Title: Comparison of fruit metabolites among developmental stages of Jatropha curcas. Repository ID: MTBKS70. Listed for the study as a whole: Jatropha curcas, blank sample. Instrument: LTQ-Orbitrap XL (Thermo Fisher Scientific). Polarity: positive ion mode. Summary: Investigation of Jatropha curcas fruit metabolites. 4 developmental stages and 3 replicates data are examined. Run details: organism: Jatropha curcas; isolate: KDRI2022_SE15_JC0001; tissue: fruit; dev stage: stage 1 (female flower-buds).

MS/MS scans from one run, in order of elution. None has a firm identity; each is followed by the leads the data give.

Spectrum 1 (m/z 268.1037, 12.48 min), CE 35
- 136.076 | 100 C8H10NO+
- 137.046 | 5 C5H5N4O+
-> Likely Adenosine, Nc1ncnc2c1ncn2C1OC(CO)C(O)C1O (C10H13N5O4, [M+H]+). This scan alone may not settle the call.
Candidates for C10H13N5O4 [M+H]+, with the chance of each: Adenosine, Nc1ncnc2c1ncn2C1OC(CO)C(O)C1O 76%; not listed 24%

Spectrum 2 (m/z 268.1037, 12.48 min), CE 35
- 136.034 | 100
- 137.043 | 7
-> Likely Adenosine, Nc1ncnc2c1ncn2C1OC(CO)C(O)C1O (C10H13N5O4, [M+H]+). This scan alone may not settle the call.
Candidates for C10H13N5O4 [M+H]+, with the chance of each: Adenosine, Nc1ncnc2c1ncn2C1OC(CO)C(O)C1O 76%; not listed 24%

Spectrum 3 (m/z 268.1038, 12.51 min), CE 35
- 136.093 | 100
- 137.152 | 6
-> Composition C10H14N5O4+; not identified further. This scan alone may not settle the call. Some main peaks are unassigned, so the spectrum may be mixed.

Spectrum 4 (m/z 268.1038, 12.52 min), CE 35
- 136.087 | 100 C7H10N3+
- 137.083 | 7 C6H9N4+
-> Likely Adenosine, Nc1ncnc2c1ncn2C1OC(CO)C(O)C1O (C10H13N5O4, [M+H]+). This scan alone may not settle the call.
Candidates for C10H13N5O4 [M+H]+, with the chance of each: Adenosine, Nc1ncnc2c1ncn2C1OC(CO)C(O)C1O 76%; not listed 24%

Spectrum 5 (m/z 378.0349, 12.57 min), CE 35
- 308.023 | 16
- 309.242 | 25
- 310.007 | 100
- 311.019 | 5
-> Reads as inorganic or metal-containing ion. This scan alone may not settle the call.

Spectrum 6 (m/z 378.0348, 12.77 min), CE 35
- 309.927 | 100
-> Reads as inorganic or metal-containing ion. This scan alone may not settle the call.

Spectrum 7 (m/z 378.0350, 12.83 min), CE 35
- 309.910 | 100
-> Reads as inorganic or metal-containing ion. This scan alone may not settle the call.

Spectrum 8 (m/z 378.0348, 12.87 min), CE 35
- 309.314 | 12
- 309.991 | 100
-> Reads as inorganic or metal-containing ion. This scan alone may not settle the call.

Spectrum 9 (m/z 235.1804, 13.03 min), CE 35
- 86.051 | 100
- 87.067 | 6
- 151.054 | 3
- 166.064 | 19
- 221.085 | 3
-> Ion formula probably C14H23N2O+. Some main peaks are unassigned, so the spectrum may be mixed.

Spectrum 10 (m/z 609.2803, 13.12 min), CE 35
- 195.041 | 23 C8H7N2O4+
- 366.226 | 14 C20H32NO5+
- 397.216 | 88
- 398.265 | 100
- 436.271 | 16
- 437.276 | 11
- 448.222 | 95
- 449.206 | 95 C26H29N2O5+
- 577.265 | 13
- 578.290 | 35
-> Ion formula probably C33H41N2O9+.

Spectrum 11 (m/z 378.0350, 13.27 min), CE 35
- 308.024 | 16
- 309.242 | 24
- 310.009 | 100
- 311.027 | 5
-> Reads as inorganic or metal-containing ion. This scan alone may not settle the call.

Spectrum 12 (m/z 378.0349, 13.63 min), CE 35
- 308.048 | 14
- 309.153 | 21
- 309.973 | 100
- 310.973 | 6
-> Reads as inorganic or metal-containing ion. This scan alone may not settle the call.

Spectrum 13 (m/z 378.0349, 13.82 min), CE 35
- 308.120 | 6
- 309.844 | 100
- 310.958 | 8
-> Reads as inorganic or metal-containing ion. This scan alone may not settle the call.

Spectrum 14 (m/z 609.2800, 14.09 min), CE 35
- 195.057 | 19
- 366.254 | 12
- 369.269 | 11
- 397.225 | 67
- 398.182 | 100 C19H28NO8+
- 436.193 | 11 C22H30NO8+
- 437.272 | 12
- 448.226 | 71 C31H30NO2+
- 449.195 | 94
- 578.412 | 32
-> [M+H]+ of C33H40N2O9; best candidate, uncertain: Reserpine, COC(=O)C1C2CC3c4[nH]c5cc(OC)ccc5c4CCN3CC2CC(OC(=O)c2cc(OC)c(OC)c(OC)c2)C1OC. This scan alone may not settle the call.
Candidates for C33H40N2O9 [M+H]+, with the chance of each: Reserpine, COC(=O)C1C2CC3c4[nH]c5cc(OC)ccc5c4CCN3CC2CC(OC(=O)c2cc(OC)c(OC)c(OC)c2)C1OC 56%; Methoserpidine, COC(=O)C1C2CC3c4[nH]c5ccc(OC)cc5c4CCN3CC2CC(OC(=O)c2cc(OC)c(OC)c(OC)c2)C1OC 13%; not listed 31%

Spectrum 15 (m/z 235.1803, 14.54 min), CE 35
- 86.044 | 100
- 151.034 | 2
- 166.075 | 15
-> Ion formula probably C14H23N2O+. Some main peaks are unassigned, so the spectrum may be mixed.

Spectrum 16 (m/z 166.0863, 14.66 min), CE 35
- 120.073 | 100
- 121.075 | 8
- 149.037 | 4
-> Ion formula probably C9H12NO2+. This scan alone may not settle the call. Some main peaks are unassigned, so the spectrum may be mixed.

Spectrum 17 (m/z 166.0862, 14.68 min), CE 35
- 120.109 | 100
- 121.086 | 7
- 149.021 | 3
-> Composition C9H12NO2+; not identified further. This scan alone may not settle the call. Some main peaks are unassigned, so the spectrum may be mixed.

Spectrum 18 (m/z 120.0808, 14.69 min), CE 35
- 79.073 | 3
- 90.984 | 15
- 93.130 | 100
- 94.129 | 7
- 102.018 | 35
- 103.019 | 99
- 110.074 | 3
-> Ion formula probably C8H10N+. May be an in-source fragment. Some main peaks are unassigned, so the spectrum may be mixed.

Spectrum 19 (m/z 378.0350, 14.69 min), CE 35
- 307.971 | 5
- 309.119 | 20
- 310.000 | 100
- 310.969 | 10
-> Reads as inorganic or metal-containing ion. This scan alone may not settle the call.

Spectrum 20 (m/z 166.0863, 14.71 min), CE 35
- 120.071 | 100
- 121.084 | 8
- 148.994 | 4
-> Ion formula probably C9H12NO2+. This scan alone may not settle the call. Some main peaks are unassigned, so the spectrum may be mixed.

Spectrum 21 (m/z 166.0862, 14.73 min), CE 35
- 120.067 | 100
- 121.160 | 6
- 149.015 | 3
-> Ion formula probably C9H12NO2+. This scan alone may not settle the call. Some main peaks are unassigned, so the spectrum may be mixed.

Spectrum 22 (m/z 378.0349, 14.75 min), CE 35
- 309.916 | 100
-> Reads as inorganic or metal-containing ion. This scan alone may not settle the call.

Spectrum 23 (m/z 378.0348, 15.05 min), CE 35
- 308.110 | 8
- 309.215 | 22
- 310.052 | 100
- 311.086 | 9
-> Reads as inorganic or metal-containing ion. This scan alone may not settle the call.

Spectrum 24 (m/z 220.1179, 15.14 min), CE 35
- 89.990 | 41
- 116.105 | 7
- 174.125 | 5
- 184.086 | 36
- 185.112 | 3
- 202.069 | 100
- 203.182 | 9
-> Ion formula probably C9H18NO5+. This scan alone may not settle the call. Some main peaks are unassigned, so the spectrum may be mixed.

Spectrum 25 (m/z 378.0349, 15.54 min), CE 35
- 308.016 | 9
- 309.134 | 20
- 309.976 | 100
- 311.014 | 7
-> Reads as inorganic or metal-containing ion. This scan alone may not settle the call.

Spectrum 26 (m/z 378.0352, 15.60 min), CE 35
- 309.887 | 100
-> Reads as inorganic or metal-containing ion. This scan alone may not settle the call.

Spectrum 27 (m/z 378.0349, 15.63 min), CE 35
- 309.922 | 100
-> Reads as inorganic or metal-containing ion. This scan alone may not settle the call.

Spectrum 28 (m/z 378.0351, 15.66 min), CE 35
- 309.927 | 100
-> Reads as inorganic or metal-containing ion. This scan alone may not settle the call.

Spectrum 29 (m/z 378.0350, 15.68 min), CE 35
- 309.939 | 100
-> Reads as inorganic or metal-containing ion. This scan alone may not settle the call.

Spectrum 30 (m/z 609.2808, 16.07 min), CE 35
- 195.050 | 17 C6H11O7+
- 366.218 | 14
- 369.267 | 11
- 397.246 | 67
- 398.245 | 100
- 436.202 | 13
- 437.192 | 13
- 448.250 | 85
- 449.254 | 85
- 578.253 | 34
-> [M+H]+ of C33H40N2O9; best candidate, uncertain: Reserpine, COC(=O)C1C2CC3c4[nH]c5cc(OC)ccc5c4CCN3CC2CC(OC(=O)c2cc(OC)c(OC)c(OC)c2)C1OC. This scan alone may not settle the call.
Candidates for C33H40N2O9 [M+H]+, with the chance of each: Reserpine, COC(=O)C1C2CC3c4[nH]c5cc(OC)ccc5c4CCN3CC2CC(OC(=O)c2cc(OC)c(OC)c(OC)c2)C1OC 52%; Methoserpidine, COC(=O)C1C2CC3c4[nH]c5ccc(OC)cc5c4CCN3CC2CC(OC(=O)c2cc(OC)c(OC)c(OC)c2)C1OC 19%; COC(=O)C1C2CC3C4N=c5cc(OC)ccc5=C4CCN3CC2CC(OC(=O)c2cc(OC)c(OC)c(OC)c2)C1OC 4%; not listed 25%

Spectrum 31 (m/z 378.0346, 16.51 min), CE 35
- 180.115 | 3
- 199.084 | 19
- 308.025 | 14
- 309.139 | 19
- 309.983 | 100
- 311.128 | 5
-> Reads as inorganic or metal-containing ion. This scan alone may not settle the call.

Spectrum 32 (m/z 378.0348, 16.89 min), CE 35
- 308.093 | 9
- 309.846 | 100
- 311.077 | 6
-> Reads as inorganic or metal-containing ion. This scan alone may not settle the call.

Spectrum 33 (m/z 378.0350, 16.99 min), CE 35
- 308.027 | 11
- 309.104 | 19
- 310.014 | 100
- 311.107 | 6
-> Reads as inorganic or metal-containing ion. This scan alone may not settle the call.

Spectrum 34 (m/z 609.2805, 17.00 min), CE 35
- 195.089 | 21
- 365.348 | 15
- 366.235 | 13
- 368.286 | 13
- 397.205 | 85
- 398.258 | 91
- 448.196 | 100 C23H30NO8+
- 449.258 | 90
- 577.225 | 15
- 578.323 | 33
-> [M+H]+ of C33H40N2O9; best candidate, uncertain: Reserpine, COC(=O)C1C2CC3c4[nH]c5cc(OC)ccc5c4CCN3CC2CC(OC(=O)c2cc(OC)c(OC)c(OC)c2)C1OC.
Candidates for C33H40N2O9 [M+H]+, with the chance of each: Reserpine, COC(=O)C1C2CC3c4[nH]c5cc(OC)ccc5c4CCN3CC2CC(OC(=O)c2cc(OC)c(OC)c(OC)c2)C1OC 62%; not listed 38%
